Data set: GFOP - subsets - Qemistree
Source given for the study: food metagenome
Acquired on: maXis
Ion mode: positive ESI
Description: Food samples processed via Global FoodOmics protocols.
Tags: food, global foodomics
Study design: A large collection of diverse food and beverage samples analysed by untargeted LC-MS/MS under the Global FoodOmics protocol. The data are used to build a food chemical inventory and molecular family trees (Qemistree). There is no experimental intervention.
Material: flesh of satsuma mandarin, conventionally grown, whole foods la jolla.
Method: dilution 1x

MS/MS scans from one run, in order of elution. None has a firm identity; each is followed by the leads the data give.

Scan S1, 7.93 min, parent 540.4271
102.092 6 C5H12NO+
123.118 19 C9H15+
184.074 6
283.263 42 C18H35O2+
284.266 5
340.322 100 C21H42NO2+
341.324 26
365.108 6
366.337 9 C23H44NO2+
367.340 5
540.427 33 C31H58NO6+ (precursor)
Call: Likely formula C31H57NO6 ([M+H]+, ion C31H58NO6+).
Chance of each structure for C31H57NO6 [M+H]+: CCCCCCCCCCCCCCCC(=O)OCCN1C(C)(C)CC(OC(=O)CCC(=O)O)CC1(C)C (in silico): 23% | something else: 77%

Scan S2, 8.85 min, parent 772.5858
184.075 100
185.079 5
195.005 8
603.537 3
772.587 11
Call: Best ion formula, uncertain: C43H83NO8P+.

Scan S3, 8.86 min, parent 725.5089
135.118 7 C10H15+
148.998 100 C2H7NaO4P+
183.041 5
239.238 8 C16H31O+
265.254 8
469.269 7 C23H43NaO6P+
551.503 25
552.506 5
577.520 34
578.520 15
597.486 5
599.504 47 C37H68NaO4+
600.506 29
601.512 13
603.534 24
604.540 6
723.502 7
725.508 62
Call: Likely formula C39H75O8P ([M+Na]+, ion C39H75NaO8P+). Class: Glycerophospholipids.
Chance of each structure for C39H75O8P [M+Na]+: 1-palmitoyl-2-oleoyl-glycero-3-phosphoethanol, CCCCCCCCC=CCCCCCCCC(=O)OC(COC(=O)CCCCCCCCCCCCCCC)COP(=O)(O)OCC: 30% | CCCCCCCCC=CCCCCCCCC(=O)OCC(COP(=O)(O)OCC)OC(=O)CCCCCCCCCCCCCCC: 11% | something else: 59%

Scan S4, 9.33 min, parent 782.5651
146.983 27 C2H5NaO4P+
184.075 100
185.080 3
577.520 13
578.519 4
599.500 19
600.508 8
723.492 21 C39H73NaO8P+
724.497 10
725.502 3
782.565 37
Call: Best ion formula, uncertain: C42H82NNaO8P+.

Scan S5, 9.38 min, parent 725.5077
135.119 6 C10H15+
145.050 8
148.998 100 C2H7NaO4P+
161.133 6
163.061 7 C6H11O5+
265.253 13
383.368 28
384.377 10
443.255 7
551.509 6
577.520 38
578.528 14
599.503 42
600.504 26
601.521 13 C37H70NaO4+
603.534 28
723.491 9
725.509 62 C39H75NaO8P+ (precursor)
Call: Likely formula C39H75O8P ([M+Na]+, ion C39H75NaO8P+).
Chance of each structure for C39H75O8P [M+Na]+: 1-palmitoyl-2-oleoyl-glycero-3-phosphoethanol, CCCCCCCCC=CCCCCCCCC(=O)OC(COC(=O)CCCCCCCCCCCCCCC)COP(=O)(O)OCC: 30% | CCCCCCCCC=CCCCCCCCC(=O)OCC(COP(=O)(O)OCC)OC(=O)CCCCCCCCCCCCCCC: 11% | something else: 59%

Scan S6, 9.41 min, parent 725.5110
109.102 8 C8H13+
135.118 6 C10H15+
148.998 100 C2H7NaO4P+
239.240 6 C16H31O+
443.256 6
469.271 7 C23H43NaO6P+
551.506 11
577.517 35
578.524 17
585.414 11
597.479 6
599.501 59
600.507 25
601.515 12
603.533 30
604.538 6
723.487 7
725.508 69 C39H75NaO8P+ (precursor)
Call: Likely formula C39H75O8P ([M+Na]+, ion C39H75NaO8P+). Class: Glycerophospholipids.
Chance of each structure for C39H75O8P [M+Na]+: 1-palmitoyl-2-oleoyl-glycero-3-phosphoethanol, CCCCCCCCC=CCCCCCCCC(=O)OC(COC(=O)CCCCCCCCCCCCCCC)COP(=O)(O)OCC: 30% | CCCCCCCCC=CCCCCCCCC(=O)OCC(COP(=O)(O)OCC)OC(=O)CCCCCCCCCCCCCCC: 11% | something else: 59%

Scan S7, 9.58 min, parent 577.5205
71.087 4 C5H11+
81.073 6
83.088 7
95.087 9 C7H11+
109.103 10 C8H13+
111.119 8 C8H15+
121.100 8
123.118 6 C9H15+
135.119 8 C10H15+
149.135 8 C11H17+
151.148 4 C11H19+
153.130 5 C10H17O+
167.145 4 C11H19O+
239.235 8
265.250 9
537.311 17
575.511 5
577.519 100 C37H69O4+ (precursor)
Call: Ion formula C37H69O4+; adduct and structure open.

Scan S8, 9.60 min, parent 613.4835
81.072 14 C6H9+
95.088 19 C7H11+
107.088 14 C8H11+
109.103 16 C8H13+
121.103 15 C9H13+
133.103 13 C10H13+
135.119 17 C10H15+
147.117 17 C11H15+
149.132 13
159.118 13 C12H15+
259.207 16 C18H27O+
261.223 25 C18H29O+
333.246 13 C21H33O3+
335.259 61 C21H35O3+
336.263 19
521.430 13
595.473 25 C39H63O4+
613.482 100 C39H65O5+ (precursor)
Call: Best ion formula, uncertain: C39H65O5+.

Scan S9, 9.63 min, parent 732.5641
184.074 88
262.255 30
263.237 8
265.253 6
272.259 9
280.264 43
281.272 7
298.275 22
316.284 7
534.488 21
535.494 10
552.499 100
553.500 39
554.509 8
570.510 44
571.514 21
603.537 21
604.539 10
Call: Mass differences fit C6H10O5 to 570.510, C6H12O6 to 552.499. Formula: undetermined. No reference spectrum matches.

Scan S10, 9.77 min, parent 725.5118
135.117 5
148.999 100 C2H7NaO4P+
265.251 7 C16H34NaO+
339.291 4
443.256 5
469.269 12 C23H43NaO6P+
551.507 4
577.521 34
578.520 18
597.486 4
599.501 55
600.505 27
601.513 9
602.517 4
603.534 26
604.537 8
723.494 11
725.509 76 C39H75NaO8P+ (precursor)
Call: Likely formula C39H75O8P ([M+Na]+, ion C39H75NaO8P+). Class: Glycerophospholipids.
Chance of each structure for C39H75O8P [M+Na]+: 1-palmitoyl-2-oleoyl-glycero-3-phosphoethanol, CCCCCCCCC=CCCCCCCCC(=O)OC(COC(=O)CCCCCCCCCCCCCCC)COP(=O)(O)OCC: 30% | CCCCCCCCC=CCCCCCCCC(=O)OCC(COP(=O)(O)OCC)OC(=O)CCCCCCCCCCCCCCC: 11% | something else: 59%

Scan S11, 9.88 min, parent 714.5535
233.228 4 C17H29+
245.228 4
250.254 9 C17H32N+
262.254 100 C18H32N+
263.258 22
272.261 5 C16H34NO2+
276.271 5 C19H34N+
280.264 15 C18H34NO+
281.270 4
504.478 8 C33H62NO2+
516.478 29
517.479 12
518.495 6 C34H64NO2+
519.498 3
534.488 21 C34H64NO3+
535.492 9
696.541 9 C40H74NO8+
697.543 4
Call: Tentatively the lipid HexCer 34:2;O3 (C40H75NO9, [M+H]+).

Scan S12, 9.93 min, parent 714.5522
233.228 4
245.228 4 C18H29+
250.254 12 C17H32N+
262.254 100 C18H32N+
263.258 22
272.260 5 C16H34NO2+
280.265 14 C18H34NO+
281.269 3
504.478 5 C33H62NO2+
516.478 19
517.480 8
518.493 5 C34H64NO2+
534.489 15 C34H64NO3+
535.493 6
696.541 6 C40H74NO8+
Call: Tentatively the lipid HexCer 34:2;O3 (C40H75NO9, [M+H]+).

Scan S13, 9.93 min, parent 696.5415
148.998 35
250.255 16 C17H32N+
262.253 100 C18H32N+
263.257 19
280.264 8 C18H34NO+
443.262 8
516.480 18 C34H62NO2+
517.488 8 C31H65O5+
518.492 7
551.505 25 C35H67O4+
573.487 20 C37H65O4+
574.490 7
575.508 21 C37H67O4+
577.521 7 C37H69O4+
599.501 12
693.451 7
694.116 7
696.538 7
Call: Tentatively the lipid HexCer 34:3;O2 (C40H73NO8, [M+H]+).

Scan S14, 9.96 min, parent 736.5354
184.074 16 C5H15NO4P+
264.266 1
282.278 2
300.292 2 C18H38NO2+
482.308 1
536.507 1 C34H66NO3+
551.504 1
554.514 4
555.520 2
572.523 1
573.534 1
734.576 2
736.534 100 C42H75NO7P+ (precursor)
Call: Best ion formula, uncertain: C42H75NO7P+. This scan alone may not settle the call.

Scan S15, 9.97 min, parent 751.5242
97.102 5 C7H13+
148.999 100 C2H7NaO4P+
184.074 11
469.267 16
470.273 6
563.509 5
577.518 16
578.529 6
601.515 10
603.535 31
604.542 9
623.506 9
625.522 48
626.519 22
747.492 5
748.493 39
749.499 16
751.523 84 C41H77NaO8P+ (precursor)
Call: Likely formula C41H77O8P ([M+Na]+, ion C41H77NaO8P+). Class: Glycerophospholipids.
Chance of each structure for C41H77O8P [M+Na]+: CCCCCCCCC=CCCCCCCCC(=O)OCC(COP(=O)(O)OCC)OC(=O)CCCCCCCC=CCCCCCCCC: 30% | CCCCCCCCC=CCCCCCCCC(=O)OCC(COP(=O)(OC)OC)OC(=O)CCCCCCCC=CCCCCCCCC: 7% | something else: 63%

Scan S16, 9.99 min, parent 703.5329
183.043 8 C5H12O5P+
238.255 12
239.239 7 C16H31O+
250.254 51
251.258 9
252.269 12
264.270 40
265.256 7 C18H33O+
268.264 6
313.276 7 C19H37O3+
492.478 9
504.479 23
505.483 8
522.487 14
575.503 8
577.520 100
578.523 50
579.525 9
Call: Likely formula C39H75O8P ([M+H]+, ion C39H76O8P+). Class: Glycerophospholipids.
Chance of each structure for C39H75O8P [M+H]+: 1-palmitoyl-2-oleoyl-glycero-3-phosphoethanol, CCCCCCCCC=CCCCCCCCC(=O)OC(COC(=O)CCCCCCCCCCCCCCC)COP(=O)(O)OCC: 15% | CCCCCCCCC=CCCCCCCCC(=O)OCC(COP(=O)(O)OCC)OC(=O)CCCCCCCCCCCCCCC: 6% | CCCCCCCCC=CCCCCCCCCCCCC(=O)OC(COC(=O)CCCCCCCCCCC)COP(=O)(O)OCC: 6% | CCCCCCCCCC=CCCCCCCCCCC(=O)OC(COC(=O)CCCCCCCCCCCC)COP(=O)(O)OCC: 6% | CCCCCCCCCC=CCCCCCCCC(=O)OC(COC(=O)CCCCCCCCCCCCCC)COP(=O)(O)OCC: 5% | something else: 62%

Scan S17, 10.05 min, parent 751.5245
148.999 100 C2H7NaO4P+
184.074 11
265.250 9 C16H34NaO+
469.272 16
470.273 8
577.522 15
601.517 7
603.535 29
604.543 18
605.555 5
623.507 14
624.511 9
625.516 54
626.518 29
627.528 9
748.495 45
749.508 23
751.524 71 C41H77NaO8P+ (precursor)
Call: Likely formula C41H77O8P ([M+Na]+, ion C41H77NaO8P+).
Chance of each structure for C41H77O8P [M+Na]+: CCCCCCCCC=CCCCCCCCC(=O)OCC(COP(=O)(O)OCC)OC(=O)CCCCCCCC=CCCCCCCCC: 30% | CCCCCCCCC=CCCCCCCCC(=O)OCC(COP(=O)(OC)OC)OC(=O)CCCCCCCC=CCCCCCCCC: 7% | something else: 63%

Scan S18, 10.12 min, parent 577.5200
81.071 7 C6H9+
83.087 6 C6H11+
93.072 5 C7H9+
95.087 11 C7H11+
97.103 8 C7H13+
109.103 12 C8H13+
121.102 6 C9H13+
123.118 4 C9H15+
135.118 10 C10H15+
137.137 5
149.134 6 C11H17+
239.237 9 C16H31O+
247.247 4
265.143 8
265.251 9
574.503 10
575.508 19
577.521 100 C37H69O4+ (precursor)
Call: Ion formula C37H69O4+; adduct and structure open. Class: Glycerolipids.

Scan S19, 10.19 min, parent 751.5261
148.999 100 C2H7NaO4P+
265.252 8
282.282 8
313.275 10 C19H37O3+
469.268 14 C23H43NaO6P+
568.535 12
569.536 13
577.520 13
586.544 8
603.533 32
604.524 9
623.504 9
625.515 53
626.517 26
627.527 8
748.499 41
749.503 17
751.533 88 C41H77NaO8P+ (precursor)
Call: Likely formula C41H77O8P ([M+Na]+, ion C41H77NaO8P+). Class: Glycerophospholipids.
Chance of each structure for C41H77O8P [M+Na]+: CCCCCCCCC=CCCCCCCCC(=O)OCC(COP(=O)(O)OCC)OC(=O)CCCCCCCC=CCCCCCCCC: 30% | CCCCCCCCC=CCCCCCCCC(=O)OCC(COP(=O)(OC)OC)OC(=O)CCCCCCCC=CCCCCCCCC: 7% | something else: 63%

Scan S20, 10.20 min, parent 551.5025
94.068 4
109.104 6
131.088 4 C10H11+
133.104 4 C10H13+
147.109 3
231.215 4
243.210 3
248.238 30
260.239 100
261.243 15
262.254 10
278.247 16
282.283 9
296.257 4
502.468 3
514.461 5
532.475 5
551.504 23 C35H67O4+ (precursor)
Call: Ion formula C35H67O4+; adduct and structure open. Class: Glycerolipids. This scan alone may not settle the call.

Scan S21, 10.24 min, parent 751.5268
109.103 13 C8H13+
148.999 100 C2H7NaO4P+
261.221 22
313.275 80 C19H37O3+
314.280 11
335.258 40
336.267 9
469.266 16
573.483 14
577.520 13
603.539 31
604.539 15
623.501 15
625.517 60
626.521 28
748.487 22
749.512 28
751.527 94 C41H77NaO8P+ (precursor)
Call: Likely formula C41H77O8P ([M+Na]+, ion C41H77NaO8P+). This scan alone may not settle the call.
Chance of each structure for C41H77O8P [M+Na]+: CCCCCCCCC=CCCCCCCCC(=O)OCC(COP(=O)(O)OCC)OC(=O)CCCCCCCC=CCCCCCCCC: 30% | CCCCCCCCC=CCCCCCCCC(=O)OCC(COP(=O)(OC)OC)OC(=O)CCCCCCCC=CCCCCCCCC: 6% | something else: 64%

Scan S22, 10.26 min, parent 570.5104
133.103 6 C10H13+
245.227 9 C18H29+
250.254 11 C17H32N+
262.255 71 C18H32N+
263.255 18
268.265 6 C17H34NO+
272.257 10
280.265 84 C18H34NO+
281.268 22
298.275 50 C18H36NO2+
299.279 11
316.286 11 C18H38NO3+
516.477 6
534.489 27 C34H64NO3+
535.491 10
552.499 100 C34H66NO4+
553.501 33
554.509 10
Call: Likely formula C34H67NO5 ([M+H]+, ion C34H68NO5+).

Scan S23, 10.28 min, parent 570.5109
135.119 8 C10H15+
245.226 10 C18H29+
250.254 10 C17H32N+
262.255 91 C18H32N+
263.251 19
268.267 10 C17H34NO+
272.258 13 C16H34NO2+
280.264 96 C18H34NO+
281.268 19
298.275 52 C18H36NO2+
299.279 10
316.285 10 C18H38NO3+
534.489 30 C34H64NO3+
535.493 14
552.501 100 C34H66NO4+
553.503 39
554.513 8
570.513 9 C34H68NO5+ (precursor)
Call: Likely formula C34H67NO5 ([M+H]+, ion C34H68NO5+).

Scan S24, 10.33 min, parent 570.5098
95.087 7 C7H11+
119.087 6 C9H11+
245.228 11 C18H29+
250.253 9 C17H32N+
262.254 83 C18H32N+
263.250 19
268.265 8 C17H34NO+
272.259 14 C16H34NO2+
280.265 100 C18H34NO+
281.267 23
298.275 62 C18H36NO2+
299.279 13
316.287 8 C18H38NO3+
534.487 25
535.491 13
552.499 85 C34H66NO4+
553.502 36
570.507 8 C34H68NO5+ (precursor)
Call: Likely formula C34H67NO5 ([M+H]+, ion C34H68NO5+).

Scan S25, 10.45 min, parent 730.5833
148.999 5
266.285 23 C18H36N+
272.259 5 C16H34NO2+
278.285 100 C19H36N+
279.289 20
296.296 14 C19H38NO+
520.509 11 C34H66NO2+
532.509 32 C35H66NO2+
533.513 14
534.522 6
550.520 19 C35H68NO3+
551.522 9
586.492 5
603.535 24 C39H71O4+
604.537 8
712.571 8 C41H78NO8+
713.570 5
727.514 5
Call: Probably HexCer 35:1;O3, C41H79NO9, as [M+H]+.
